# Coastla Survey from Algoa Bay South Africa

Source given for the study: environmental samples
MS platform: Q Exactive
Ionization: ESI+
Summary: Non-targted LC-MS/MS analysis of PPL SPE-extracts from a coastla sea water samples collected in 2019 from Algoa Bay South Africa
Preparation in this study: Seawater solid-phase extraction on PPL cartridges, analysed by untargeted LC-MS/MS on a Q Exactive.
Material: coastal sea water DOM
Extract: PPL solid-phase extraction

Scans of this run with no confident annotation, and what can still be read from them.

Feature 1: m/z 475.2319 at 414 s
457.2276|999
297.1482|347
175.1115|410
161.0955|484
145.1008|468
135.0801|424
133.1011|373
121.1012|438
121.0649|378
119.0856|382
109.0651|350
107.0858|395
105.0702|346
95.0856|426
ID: Ion formula C26H35O8+; adduct and structure open.
Assigned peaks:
- 95.0856 = C7H11+
- 105.0702 = C8H9+
- 107.0858 = C8H11+
- 109.0651 = C7H9O+
- 119.0856 = C9H11+
- 121.0649 = C8H9O+
- 121.1012 = C9H13+
- 161.0955 = C11H13O+
- 175.1115 = C12H15O+
- 297.1482 = C19H21O3+ loss of C7H14O5

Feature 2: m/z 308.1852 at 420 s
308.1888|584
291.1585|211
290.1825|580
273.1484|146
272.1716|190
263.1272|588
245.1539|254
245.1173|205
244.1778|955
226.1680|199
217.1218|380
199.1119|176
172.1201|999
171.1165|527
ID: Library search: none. Formula: undetermined. Losses from the precursor: NH3 to 291.1585, H2O + NH3 to 273.1484, C2H7N to 263.1272, C3H9NO2 to 217.1218. Small ions: 172.1201 C6H14N5O+.

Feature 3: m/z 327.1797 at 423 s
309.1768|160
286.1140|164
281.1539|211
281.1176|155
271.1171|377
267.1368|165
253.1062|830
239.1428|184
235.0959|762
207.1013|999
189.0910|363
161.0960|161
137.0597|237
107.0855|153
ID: C17H27O6+; most likely C17H26O6 as [M+H]+. No structure assigned.
Assigned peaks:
- 107.0855 = C8H11+
- 137.0597 = C8H9O2+ loss of C9H18O4
- 161.0960 = C11H13O+ loss of C6H14O5
- 207.1013 = C12H15O3+ loss of C5H12O3
- 271.1171 = C13H19O6+ loss of C4H8
